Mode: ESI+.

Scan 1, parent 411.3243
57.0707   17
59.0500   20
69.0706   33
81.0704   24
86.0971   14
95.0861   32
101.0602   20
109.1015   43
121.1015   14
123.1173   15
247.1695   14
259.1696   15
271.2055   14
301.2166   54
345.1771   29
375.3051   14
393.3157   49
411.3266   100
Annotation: Neutral losses: H2O to 393.3157, 2 H2O to 375.3051. By mass alone: 123.1173 C9H15+, 121.1015 C9H13+, 109.1015 C8H13+, 101.0602 C5H9O2+, 95.0861 C7H11+, 86.0971 C5H12N+, 81.0704 C6H9+, 69.0706 C5H9+. RT 50.2 min.

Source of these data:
Sample origin: Bathymodiolus azoricus
Acquired on: Q Exactive
Preparation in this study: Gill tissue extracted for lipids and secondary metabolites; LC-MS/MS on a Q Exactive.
Material: gill tissue
Title: Bathymodiolus comp
